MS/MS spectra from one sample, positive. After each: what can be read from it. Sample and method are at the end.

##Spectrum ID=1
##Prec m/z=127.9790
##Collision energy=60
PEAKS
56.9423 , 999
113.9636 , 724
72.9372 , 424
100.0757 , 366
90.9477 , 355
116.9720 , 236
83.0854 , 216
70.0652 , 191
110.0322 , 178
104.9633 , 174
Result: No confident formula. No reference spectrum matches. Elutes at 7.6 min.

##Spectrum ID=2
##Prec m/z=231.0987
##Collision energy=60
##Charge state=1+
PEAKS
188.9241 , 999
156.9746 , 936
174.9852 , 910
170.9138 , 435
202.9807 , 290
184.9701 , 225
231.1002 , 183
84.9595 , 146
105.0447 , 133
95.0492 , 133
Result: Low-mass fragments fit 95.0492 C6H7O+. No confident formula. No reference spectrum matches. Elutes at 7.5 min.

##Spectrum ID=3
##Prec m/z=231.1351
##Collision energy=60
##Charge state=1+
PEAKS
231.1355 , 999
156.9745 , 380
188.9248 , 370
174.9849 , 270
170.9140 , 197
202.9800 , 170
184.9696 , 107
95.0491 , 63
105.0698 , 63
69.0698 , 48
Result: Reads as inorganic or metal-containing ion. This scan alone may not settle the call. Elutes at 7.4 min.

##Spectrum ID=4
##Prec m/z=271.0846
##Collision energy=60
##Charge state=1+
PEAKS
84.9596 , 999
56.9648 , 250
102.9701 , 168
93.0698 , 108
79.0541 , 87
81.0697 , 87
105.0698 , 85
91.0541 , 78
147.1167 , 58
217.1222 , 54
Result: Low-mass fragments fit 105.0698 C8H9+, 93.0698 C7H9+, 91.0541 C7H7+, 81.0697 C6H9+, 79.0541 C6H7+. No confident formula. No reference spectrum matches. Elutes at 7.3 min.

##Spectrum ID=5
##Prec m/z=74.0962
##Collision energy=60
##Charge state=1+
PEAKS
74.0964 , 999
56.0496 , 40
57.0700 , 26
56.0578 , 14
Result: Ion formula C4H12N+; adduct and structure open. Elutes at 7.6 min.

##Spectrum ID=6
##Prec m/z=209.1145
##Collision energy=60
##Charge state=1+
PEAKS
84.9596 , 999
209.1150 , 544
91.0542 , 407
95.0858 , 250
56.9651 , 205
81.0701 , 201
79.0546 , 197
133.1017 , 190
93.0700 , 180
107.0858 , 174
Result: Ion C10H18NaO3+, likely [M+Na]+ of C10H18O3; structure open. Elutes at 7.3 min.
Candidates for C10H18O3 [M+Na]+, with the chance of each: Epomediol, CC1(C)OC2(C)C(O)CC1CC2O 0.25; not listed 0.75
Annotated peaks: m/z 209.1150 C10H18NaO3+ precursor; m/z 133.1017 C10H13+ (H5NaO3 lost); m/z 107.0858 C8H11+; m/z 95.0858 C7H11+; m/z 93.0700 C7H9+; m/z 91.0542 C7H7+; m/z 81.0701 C6H9+; m/z 79.0546 C6H7+

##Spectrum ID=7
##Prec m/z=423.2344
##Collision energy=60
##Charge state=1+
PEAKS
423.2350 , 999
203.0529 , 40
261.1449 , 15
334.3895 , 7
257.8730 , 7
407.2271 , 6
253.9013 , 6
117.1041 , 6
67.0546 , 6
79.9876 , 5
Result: Best ion formula, uncertain: C21H36NaO7+. This scan alone may not settle the call. Elutes at 7.6 min.
Annotated peaks: m/z 423.2350 C21H36NaO7+ precursor; m/z 261.1449 C14H22NaO3+; m/z 203.0529 C6H12NaO6+; m/z 67.0546 C5H7+

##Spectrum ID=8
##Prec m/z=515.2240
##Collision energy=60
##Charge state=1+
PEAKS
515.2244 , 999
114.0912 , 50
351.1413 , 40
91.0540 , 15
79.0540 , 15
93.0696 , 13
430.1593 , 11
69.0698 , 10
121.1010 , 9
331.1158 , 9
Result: Ion C26H36NaO9+, likely [M+Na]+ of C26H36O9; structure open. This ion alone may not settle the call. Elutes at 7.3 min.
Annotated peaks: m/z 515.2244 C26H36NaO9+ precursor; m/z 430.1593 C21H27NaO8+•; m/z 351.1413 C16H24NaO7+; m/z 331.1158 C16H20NaO6+; m/z 121.1010 C9H13+; m/z 93.0696 C7H9+; m/z 91.0540 C7H7+; m/z 79.0540 C6H7+; m/z 69.0698 C5H9+

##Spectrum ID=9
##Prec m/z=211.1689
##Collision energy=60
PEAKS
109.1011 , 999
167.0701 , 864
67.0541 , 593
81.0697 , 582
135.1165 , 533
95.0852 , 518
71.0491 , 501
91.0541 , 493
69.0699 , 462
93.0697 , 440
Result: Low-mass fragments fit 135.1165 C10H15+, 109.1011 C8H13+, 95.0852 C7H11+, 93.0697 C7H9+, 81.0697 C6H9+, 71.0491 C4H7O+, 69.0699 C5H9+, 67.0541 C5H7+. No confident formula. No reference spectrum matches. Elutes at 7.4 min.

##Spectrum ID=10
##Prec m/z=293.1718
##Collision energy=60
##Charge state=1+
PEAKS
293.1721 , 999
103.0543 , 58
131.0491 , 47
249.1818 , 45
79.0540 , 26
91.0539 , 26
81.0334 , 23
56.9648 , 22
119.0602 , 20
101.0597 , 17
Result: Ion C15H26NaO4+, likely [M+Na]+ of C15H26O4; structure open. This ion alone may not settle the call. Elutes at 7.6 min.
Annotated peaks: m/z 293.1721 C15H26NaO4+ precursor; m/z 249.1818 C14H26NaO2+ (CO2 lost); m/z 131.0491 C9H7O+; m/z 103.0543 C8H7+; m/z 101.0597 C5H9O2+; m/z 91.0539 C7H7+; m/z 81.0334 C5H5O+; m/z 79.0540 C6H7+

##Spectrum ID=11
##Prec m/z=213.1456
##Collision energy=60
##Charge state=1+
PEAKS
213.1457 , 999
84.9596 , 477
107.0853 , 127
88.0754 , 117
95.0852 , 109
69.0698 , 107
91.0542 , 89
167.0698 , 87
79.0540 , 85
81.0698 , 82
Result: Best ion formula, uncertain: C10H22NaO3+. Elutes at 7.4 min.

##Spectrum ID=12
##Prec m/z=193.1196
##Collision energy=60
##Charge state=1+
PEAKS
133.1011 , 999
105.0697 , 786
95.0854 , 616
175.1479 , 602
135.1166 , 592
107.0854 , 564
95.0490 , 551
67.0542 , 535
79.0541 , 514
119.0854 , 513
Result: Ion formula C10H18NaO2+; adduct and structure open. This scan alone may not settle the call. The spectrum may be mixed. Elutes at 7.4 min.
Candidates for C10H18O2 [M+Na]+, with the chance of each: Sobrerol, CC1=CCC(C(C)(C)O)CC1O 0.37; 2-exo-hydroxy-1,8-cineole, CC1(C)OC2(C)CCC1CC2O 0.05; 1,7,7-trimethylbicyclo[2.2.1]heptane-2,3-diol, CC1(C)C2CCC1(C)C(O)C2O 0.03; 2-[(1S)-4-(hydroxymethyl)cyclohex-3-en-1-yl]propan-2-ol, CC(C)(O)C1CC=C(CO)CC1 0.03; CC1(C)C2CC(O)C(C)(O)C1C2 0.03; not listed 0.49
Annotated peaks: m/z 135.1166 C10H15+ (H3NaO2 lost); m/z 133.1011 C10H13+ (H5NaO2 lost); m/z 119.0854 C9H11+ (CH7NaO2 lost); m/z 107.0854 C8H11+ (C2H7NaO2 lost); m/z 105.0697 C8H9+ (C2H9NaO2 lost); m/z 95.0854 C7H11+ (C3H7NaO2 lost); m/z 95.0490 C6H7O+ (C4H11NaO lost); m/z 79.0541 C6H7+; m/z 67.0542 C5H7+

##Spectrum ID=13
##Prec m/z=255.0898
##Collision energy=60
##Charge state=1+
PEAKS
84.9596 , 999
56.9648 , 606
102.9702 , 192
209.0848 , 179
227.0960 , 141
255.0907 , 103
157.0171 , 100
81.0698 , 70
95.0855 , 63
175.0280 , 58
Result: Mass differences fit CO to 227.0960, CH2O2 to 209.0848. Low-mass fragments fit 95.0855 C7H11+, 81.0698 C6H9+. No confident formula. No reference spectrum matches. Elutes at 7.4 min.

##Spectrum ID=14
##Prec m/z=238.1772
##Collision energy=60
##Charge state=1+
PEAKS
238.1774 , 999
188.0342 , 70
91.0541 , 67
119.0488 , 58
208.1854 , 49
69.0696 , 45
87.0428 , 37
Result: Ion formula C12H25NNaO2+; adduct and structure open. This ion alone may not settle the call. Elutes at 7.5 min.

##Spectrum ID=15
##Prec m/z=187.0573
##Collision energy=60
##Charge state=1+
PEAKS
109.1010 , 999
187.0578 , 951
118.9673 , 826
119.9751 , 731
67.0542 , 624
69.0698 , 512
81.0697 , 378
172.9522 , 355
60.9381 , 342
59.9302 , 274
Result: Reads as inorganic or metal-containing ion. Elutes at 7.4 min.

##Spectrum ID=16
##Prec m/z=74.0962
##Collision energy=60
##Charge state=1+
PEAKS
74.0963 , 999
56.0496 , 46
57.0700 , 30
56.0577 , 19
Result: Ion formula C4H12N+; adduct and structure open. Elutes at 7.4 min.

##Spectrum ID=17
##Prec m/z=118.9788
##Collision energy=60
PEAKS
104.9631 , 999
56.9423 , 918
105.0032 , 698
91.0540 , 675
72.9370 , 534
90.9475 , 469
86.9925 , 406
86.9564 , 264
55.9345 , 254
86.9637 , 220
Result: Reads as inorganic or metal-containing ion. Elutes at 7.5 min.

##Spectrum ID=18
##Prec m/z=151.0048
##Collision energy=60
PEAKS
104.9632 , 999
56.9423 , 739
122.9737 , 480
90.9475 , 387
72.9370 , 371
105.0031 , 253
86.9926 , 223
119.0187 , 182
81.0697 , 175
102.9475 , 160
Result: Reads as inorganic or metal-containing ion. The spectrum may be mixed. Elutes at 7.3 min.

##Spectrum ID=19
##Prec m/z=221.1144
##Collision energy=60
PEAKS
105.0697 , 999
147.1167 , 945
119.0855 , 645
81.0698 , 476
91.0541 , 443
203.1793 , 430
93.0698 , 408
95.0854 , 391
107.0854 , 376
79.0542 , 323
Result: Ion C11H18NaO3+, likely [M+Na]+ of C11H18O3; structure open. Elutes at 7.6 min.
Annotated peaks: m/z 147.1167 C11H15+ (H3NaO3 lost); m/z 119.0855 C9H11+; m/z 107.0854 C8H11+; m/z 105.0697 C8H9+; m/z 95.0854 C7H11+; m/z 93.0698 C7H9+; m/z 91.0541 C7H7+; m/z 81.0698 C6H9+; m/z 79.0542 C6H7+

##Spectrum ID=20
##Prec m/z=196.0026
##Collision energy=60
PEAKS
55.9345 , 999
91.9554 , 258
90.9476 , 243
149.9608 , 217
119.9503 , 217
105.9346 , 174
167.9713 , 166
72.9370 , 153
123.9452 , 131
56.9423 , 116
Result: Reads as inorganic or metal-containing ion. Elutes at 7.5 min.

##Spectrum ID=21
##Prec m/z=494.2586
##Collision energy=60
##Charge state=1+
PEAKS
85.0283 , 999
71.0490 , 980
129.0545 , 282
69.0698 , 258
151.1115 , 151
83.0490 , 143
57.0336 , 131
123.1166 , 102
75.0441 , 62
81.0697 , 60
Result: Tentatively CC(C)=CCCC(C)=CC(=O)OC1OC(COC2OC(C)C(O)C(O)C2O)C(O)C(O)C1O or a related isomer (C22H36O11, [M+NH4]+). Elutes at 7.4 min.
Candidates for C22H36O11 [M+NH4]+, with the chance of each: CC(C)=CCCC(C)=CC(=O)OC1OC(COC2OC(C)C(O)C(O)C2O)C(O)C(O)C1O 0.22; not listed 0.78
Annotated peaks: m/z 151.1115 C10H15O+; m/z 129.0545 C6H9O3+; m/z 123.1166 C9H15+; m/z 85.0283 C4H5O2+; m/z 83.0490 C5H7O+; m/z 81.0697 C6H9+; m/z 75.0441 C3H7O2+; m/z 71.0490 C4H7O+; m/z 69.0698 C5H9+; m/z 57.0336 C3H5O+

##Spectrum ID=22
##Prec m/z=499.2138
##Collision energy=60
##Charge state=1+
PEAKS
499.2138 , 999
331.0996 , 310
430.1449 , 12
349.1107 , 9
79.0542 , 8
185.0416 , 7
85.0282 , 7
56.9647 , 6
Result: Best ion formula, uncertain: C22H36NaO11+. Elutes at 7.3 min.
Annotated peaks: m/z 499.2138 C22H36NaO11+ precursor; m/z 331.0996 C12H20NaO9+

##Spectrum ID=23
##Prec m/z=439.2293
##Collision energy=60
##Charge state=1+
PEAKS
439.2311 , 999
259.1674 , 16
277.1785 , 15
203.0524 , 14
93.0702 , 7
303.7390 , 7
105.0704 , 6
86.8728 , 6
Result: Ion C21H36NaO8+, likely [M+Na]+ of C21H36O8; structure open. Elutes at 7.5 min.
Annotated peaks: m/z 439.2311 C21H36NaO8+ precursor; m/z 277.1785 C17H25O3+; m/z 259.1674 C15H24NaO2+; m/z 203.0524 C6H12NaO6+; m/z 105.0704 C8H9+; m/z 93.0702 C7H9+

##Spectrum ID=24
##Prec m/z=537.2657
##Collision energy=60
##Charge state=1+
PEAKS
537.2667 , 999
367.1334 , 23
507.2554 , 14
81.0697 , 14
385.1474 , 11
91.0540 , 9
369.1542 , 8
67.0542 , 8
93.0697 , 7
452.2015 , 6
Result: Ion formula C26H42NaO10+; adduct and structure open. Elutes at 7.3 min.
Annotated peaks: m/z 537.2667 C26H42NaO10+ precursor; m/z 507.2554 C25H40NaO9+ (CH2O lost); m/z 452.2015 C21H33NaO9+•; m/z 385.1474 C16H26NaO9+; m/z 369.1542 C18H25O8+; m/z 93.0697 C7H9+; m/z 91.0540 C7H7+; m/z 81.0697 C6H9+; m/z 67.0542 C5H7+

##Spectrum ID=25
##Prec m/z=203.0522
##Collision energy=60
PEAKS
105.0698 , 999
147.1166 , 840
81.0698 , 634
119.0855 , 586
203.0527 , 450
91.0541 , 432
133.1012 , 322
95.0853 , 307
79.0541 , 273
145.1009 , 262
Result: Reads as inorganic or metal-containing ion. This scan alone may not settle the call. The spectrum may be mixed. Elutes at 7.4 min.

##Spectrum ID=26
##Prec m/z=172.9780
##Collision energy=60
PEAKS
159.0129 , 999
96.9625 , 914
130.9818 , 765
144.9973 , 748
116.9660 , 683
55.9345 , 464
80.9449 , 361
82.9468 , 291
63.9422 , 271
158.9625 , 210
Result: Reads as inorganic or metal-containing ion. The spectrum may be mixed. Elutes at 7.4 min.

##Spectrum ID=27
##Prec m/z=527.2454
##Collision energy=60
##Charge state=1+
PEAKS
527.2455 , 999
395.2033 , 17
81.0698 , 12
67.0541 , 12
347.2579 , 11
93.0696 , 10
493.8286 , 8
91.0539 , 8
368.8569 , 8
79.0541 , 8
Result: Ion C24H40NaO11+, likely [M+Na]+ of C24H40O11; structure open. This scan alone may not settle the call. Elutes at 7.5 min.
Annotated peaks: m/z 527.2455 C24H40NaO11+ precursor; m/z 395.2033 C19H32NaO7+; m/z 347.2579 C22H35O3+; m/z 93.0696 C7H9+; m/z 91.0539 C7H7+; m/z 81.0698 C6H9+; m/z 79.0541 C6H7+; m/z 67.0541 C5H7+

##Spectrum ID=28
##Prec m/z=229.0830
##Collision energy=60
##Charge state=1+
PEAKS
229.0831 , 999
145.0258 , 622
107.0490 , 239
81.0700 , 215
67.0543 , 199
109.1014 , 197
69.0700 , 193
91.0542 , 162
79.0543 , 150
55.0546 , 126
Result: Ion C12H14NaO3+, likely [M+Na]+ of C12H14O3; structure open. This ion alone may not settle the call. Elutes at 7.3 min.
Annotated peaks: m/z 229.0831 C12H14NaO3+ precursor; m/z 145.0258 C7H6NaO2+ (C5H8O lost); m/z 109.1014 C8H13+; m/z 107.0490 C7H7O+; m/z 91.0542 C7H7+; m/z 81.0700 C6H9+; m/z 79.0543 C6H7+; m/z 69.0700 C5H9+; m/z 67.0543 C5H7+; m/z 55.0546 C4H7+

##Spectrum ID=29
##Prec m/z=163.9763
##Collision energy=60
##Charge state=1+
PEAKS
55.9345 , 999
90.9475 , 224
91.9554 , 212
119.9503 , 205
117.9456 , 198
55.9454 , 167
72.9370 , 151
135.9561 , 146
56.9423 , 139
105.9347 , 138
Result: Reads as inorganic or metal-containing ion. Elutes at 7.4 min.

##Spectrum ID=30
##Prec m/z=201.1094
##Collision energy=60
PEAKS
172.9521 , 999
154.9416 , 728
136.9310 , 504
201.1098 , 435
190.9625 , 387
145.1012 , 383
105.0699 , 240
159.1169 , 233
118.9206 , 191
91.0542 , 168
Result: Reads as inorganic or metal-containing ion. Elutes at 7.6 min.

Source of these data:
Acquired on: Thermo Q Exactive Orbitrap
Run type: pooled QC
Method: positive mode
Run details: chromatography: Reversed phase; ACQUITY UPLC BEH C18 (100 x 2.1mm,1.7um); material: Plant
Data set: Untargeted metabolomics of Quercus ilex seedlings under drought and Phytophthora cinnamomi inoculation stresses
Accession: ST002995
